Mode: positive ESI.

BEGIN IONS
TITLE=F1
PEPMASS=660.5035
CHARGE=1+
625.466 51 C36H65O8+ (loss of H2O + NH3)
483.367 49 C28H51O6+ (loss of C8H19NO3)
455.373 38 C27H51O5+
387.237 71 C20H35O7+
369.226 70
313.273 34 C19H37O3+
245.138 29 C12H21O5+
227.127 78 C12H19O4+
189.112 100 C9H17O4+
171.101 16 C9H15O3+
125.096 89 C8H13O+
107.085 20 C8H11+
97.101 61 C7H13+
95.085 18 C7H11+
83.085 25 C6H11+
81.070 17 C6H9+
71.086 17 C5H11+
57.070 19 C4H9+
END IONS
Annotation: Tentative composition C36H70NO9+. It comes off at 549 s.

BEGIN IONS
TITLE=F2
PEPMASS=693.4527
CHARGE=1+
693.453 100 C37H66NaO10+ (precursor)
506.353 3
505.349 19 C28H50NaO6+ (loss of C9H16O4)
483.368 2 C28H51O6+
438.218 1
437.214 11 C21H34NaO8+
249.109 2 C12H18NaO4+
227.128 8 C12H19O4+
211.094 16 C9H16NaO4+
189.112 5 C9H17O4+
125.096 6 C8H13O+
97.101 4 C7H13+
95.085 1 C7H11+
83.085 2 C6H11+
81.070 1 C6H9+
71.085 1 C5H11+
59.049 1 C3H7O+
57.070 2 C4H9+
END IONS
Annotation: Tentative composition C37H66NaO10+. It comes off at 542 s.

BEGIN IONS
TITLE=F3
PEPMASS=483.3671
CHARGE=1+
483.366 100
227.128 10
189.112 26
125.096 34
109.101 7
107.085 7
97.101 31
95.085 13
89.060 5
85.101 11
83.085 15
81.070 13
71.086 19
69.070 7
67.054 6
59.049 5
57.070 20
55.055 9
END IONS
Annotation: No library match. Ranked ion formulas (unconfirmed): C28H51O6+ (score 0.87, explains 100%). Top candidate: [M+H]+ of C28H50O6. Under C28H51O6+: fragments: 227.128 C12H19O4+, 189.112 C9H17O4+, 125.096 C8H13O+, 109.101 C8H13+, 107.085 C8H11+, 97.101 C7H13+, 95.085 C7H11+, 85.101 C6H13+, 83.085 C6H11+, 81.070 C6H9+, 71.086 C5H11+, 69.070 C5H9+, 67.054 C5H7+, 59.049 C3H7O+, 57.070 C4H9+, 55.055 C4H7+. It comes off at 543 s.

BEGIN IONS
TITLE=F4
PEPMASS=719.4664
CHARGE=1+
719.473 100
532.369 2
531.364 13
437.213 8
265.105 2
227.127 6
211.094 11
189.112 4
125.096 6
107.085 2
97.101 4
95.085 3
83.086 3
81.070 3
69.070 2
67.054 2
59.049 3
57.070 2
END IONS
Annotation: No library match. No confident formula. Low-mass fragments fit 125.096 C8H13O+, 107.085 C8H11+, 97.101 C7H13+, 95.085 C7H11+, 83.086 C6H11+, 81.070 C6H9+, 69.070 C5H9+, 67.054 C5H7+, 59.049 C3H7O+, 57.070 C4H9+. It comes off at 546 s.

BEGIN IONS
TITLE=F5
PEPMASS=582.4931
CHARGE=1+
313.309 16 C20H41O2+
283.262 16 C18H35O2+
255.268 17 C17H35O+
255.232 14 C16H31O2+
197.226 9 C14H29+
195.123 11 C8H19O5+
177.112 12
133.086 14
117.091 17 C6H13O2+
99.117 8 C7H15+
97.101 10 C7H13+
95.085 7 C7H11+
89.060 39
85.101 72 C6H13+
83.085 10 C6H11+
71.085 100 C5H11+
59.049 37 C3H7O+
57.070 85 C4H9+
END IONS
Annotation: Tentatively CCCCCCCCCCCCCCOCC(C)OCC(C)OCC(C)OCCOCCOCCOCCO or a related isomer (C31H64O8, [M+NH4]+). Class: Organooxygen compounds. (p = 0.59). It comes off at 542 s.
Structure candidates for C31H64O8 [M+NH4]+, most likely first: CCCCCCCCCCCCCCOCC(C)OCC(C)OCC(C)OCCOCCOCCOCCO (59%) | other (41%)

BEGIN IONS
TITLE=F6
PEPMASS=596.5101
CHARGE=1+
329.304 39
271.263 16 C17H35O2+
241.252 10 C16H33O+
175.133 12 C9H19O3+
133.086 12
117.091 20 C6H13O2+
111.117 16 C8H15+
103.075 11 C5H11O2+
99.117 12 C7H15+
97.101 25 C7H13+
89.060 49
87.080 14 C5H11O+
85.101 68 C6H13+
83.085 20 C6H11+
71.086 100 C5H11+
69.070 18 C5H9+
59.049 31 C3H7O+
57.070 87 C4H9+
END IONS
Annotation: Tentatively CCCCCCCCCCCCCOCC(C)OCC(C)OCC(C)OCC(C)OCC(C)OCCOCCO or a related isomer (C32H66O8, [M+NH4]+). Class: Organooxygen compounds. (p = 0.51). It comes off at 548 s.
Structure candidates for C32H66O8 [M+NH4]+, most likely first: CCCCCCCCCCCCCOCC(C)OCC(C)OCC(C)OCC(C)OCC(C)OCCOCCO (25%) | CCCCCCCCCCCCCCOCC(C)OCC(C)OCC(C)OCC(C)OCCOCCOCCO (3%) | other (72%)

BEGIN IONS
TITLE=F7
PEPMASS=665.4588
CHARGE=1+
665.459 100 C36H66NaO9+ (precursor)
505.350 7 C28H50NaO6+ (loss of C8H16O3)
477.355 8 C27H50NaO5+ (loss of C9H16O4)
455.372 3 C27H51O5+
409.219 10 C20H34NaO7+
311.294 4 C20H39O2+
227.128 4 C12H19O4+
211.094 11 C9H16NaO4+
189.112 3 C9H17O4+
183.099 4 C8H16NaO3+
125.096 6 C8H13O+
97.101 6 C7H13+
95.085 3 C7H11+
83.085 3 C6H11+
81.070 2 C6H9+
71.086 3 C5H11+
57.070 3 C4H9+
55.055 2 C4H7+
END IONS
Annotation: Tentative composition C36H66NaO9+. It comes off at 546 s.

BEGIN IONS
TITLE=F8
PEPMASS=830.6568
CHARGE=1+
301.273 33 C18H37O3+
257.247 17 C16H33O2+
221.138 10 C10H21O5+
213.221 11 C14H29O+
175.133 12 C9H19O3+
133.086 24 C6H13O3+
117.091 46 C6H13O2+
111.117 14 C8H15+
99.117 15 C7H15+
97.101 20 C7H13+
89.060 100 C4H9O2+
87.044 19 C4H7O2+
85.101 71 C6H13+
83.085 12 C6H11+
73.065 20 C4H9O+
71.086 99 C5H11+
69.070 12 C5H9+
59.049 40 C3H7O+
END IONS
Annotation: Tentative composition C43H92NO13+. (p = 0.61). It comes off at 541 s.

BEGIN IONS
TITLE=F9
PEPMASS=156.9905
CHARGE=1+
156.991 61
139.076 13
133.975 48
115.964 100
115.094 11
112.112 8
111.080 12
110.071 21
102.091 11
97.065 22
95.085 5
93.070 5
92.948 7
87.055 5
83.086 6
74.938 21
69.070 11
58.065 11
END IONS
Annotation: Likely inorganic or metal-containing ion. This scan alone may not settle the call. (p = 0.78). It comes off at 548 s.

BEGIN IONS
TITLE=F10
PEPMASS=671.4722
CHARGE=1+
653.461 19 C37H65O9+ (loss of H2O)
483.368 36 C28H51O6+ (loss of C9H16O4)
415.232 32 C21H35O8+
397.222 49 C21H33O7+
245.138 9 C12H21O5+
227.127 100 C12H19O4+
189.112 73 C9H17O4+
171.101 11 C9H15O3+
153.091 9 C9H13O2+
125.096 69 C8H13O+
107.085 13 C8H11+
97.101 44 C7H13+
83.085 18 C6H11+
81.070 9 C6H9+
71.086 11 C5H11+
67.054 10 C5H7+
57.070 12 C4H9+
55.054 9 C4H7+
END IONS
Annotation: Tentative composition C37H67O10+. It comes off at 542 s.

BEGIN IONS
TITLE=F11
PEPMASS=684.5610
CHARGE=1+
329.304 21 C20H41O3+
301.273 13 C18H37O3+
285.279 13 C18H37O2+
175.133 14 C9H19O3+
133.086 26
117.091 35 C6H13O2+
111.117 14 C8H15+
99.117 11 C7H15+
97.101 24 C7H13+
89.060 95
87.044 14 C4H7O2+
85.101 74 C6H13+
83.085 19 C6H11+
73.065 19 C4H9O+
71.086 100 C5H11+
69.070 14 C5H9+
59.049 30 C3H7O+
57.070 90 C4H9+
END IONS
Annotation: C36H78NO10+; most likely C36H74O10 as [M+NH4]+. No structure assigned. Class: Organooxygen compounds. (p = 0.96). It comes off at 540 s.
Structure candidates for C36H74O10 [M+NH4]+, most likely first: CCCCCCCCCCCCOCC(C)OCC(C)OCC(C)OCC(C)OCC(C)OCC(C)OCCOCCOCCO (23%) | CCCCCCCCCCCCCCCCCCOCCOCCOCCOCCOCCOCCOCCOCCOCCO (6%) | CCCCCCCCCCCCCCOCC(C)OCC(C)OCC(C)OCC(C)OCCOCCOCCOCCOCCO (4%) | other (67%)

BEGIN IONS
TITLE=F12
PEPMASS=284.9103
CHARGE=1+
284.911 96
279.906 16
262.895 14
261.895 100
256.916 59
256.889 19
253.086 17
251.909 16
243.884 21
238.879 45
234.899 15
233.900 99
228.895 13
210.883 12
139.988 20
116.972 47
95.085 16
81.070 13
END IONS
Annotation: Likely inorganic or metal-containing ion. (p = 0.80). It comes off at 550 s.

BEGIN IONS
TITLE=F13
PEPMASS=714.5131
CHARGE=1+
679.477 19 C39H67O9+ (loss of H2O + NH3)
509.383 38 C30H53O6+
415.233 28 C21H35O8+
397.222 28 C21H33O7+
227.128 100 C12H19O4+
189.112 52 C9H17O4+
125.096 48 C8H13O+
117.091 9 C6H13O2+
109.101 9 C8H13+
107.086 10 C8H11+
97.101 33 C7H13+
95.085 11 C7H11+
83.085 14 C6H11+
81.070 10 C6H9+
71.085 9 C5H11+
67.054 9 C5H7+
59.049 29 C3H7O+
57.070 9 C4H9+
END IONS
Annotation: Tentative composition C39H72NO10+. It comes off at 545 s.

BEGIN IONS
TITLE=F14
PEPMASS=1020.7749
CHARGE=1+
233.174 5 C12H25O4+
231.195 14 C13H27O3+
175.133 9 C9H19O3+
174.157 4
173.153 100 C10H21O2+
159.138 3
158.117 3
157.122 2
156.138 7 C9H18NO+
117.091 37 C6H13O2+
116.115 2
115.112 67 C7H15O+
115.075 4 C6H11O2+
101.096 11 C6H13O+
99.080 3
97.101 4 C7H13+
89.059 2
87.044 2
END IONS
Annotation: Tentative composition C52H110NO17+. (p = 0.64). It comes off at 543 s.
Structure candidates for C52H106O17 [M+NH4]+, most likely first: CCCCOCC(C)OCC(C)OCC(C)OCC(C)OCC(C)OCC(C)OCC(C)OCC(C)OCC(C)OCC(C)OCC(C)OCC(C)OCC(C)OCC(C)OCC(C)OCC(C)O (48%) | other (52%)

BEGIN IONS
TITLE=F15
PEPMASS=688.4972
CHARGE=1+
653.461 20 C37H65O9+ (loss of H2O + NH3)
484.371 8
483.368 38 C28H51O6+
415.232 29 C21H35O8+
397.222 45
245.138 8 C12H21O5+
228.131 8
227.128 100 C12H19O4+
189.112 59 C9H17O4+
171.101 9 C9H15O3+
153.091 7 C9H13O2+
125.096 49 C8H13O+
107.085 9 C8H11+
97.101 32 C7H13+
83.085 12 C6H11+
71.086 7 C5H11+
67.054 7 C5H7+
57.070 7 C4H9+
END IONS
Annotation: Tentative composition C37H70NO10+. It comes off at 541 s.

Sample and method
Source given for the study: built environment
Mass spectrometer: Q Exactive
Surface location: counter top
Method: C18 positive ESI Q Exactive Plus
Extract: 50% ethanol
Material: plastic surface swab
Setting: office building
Project: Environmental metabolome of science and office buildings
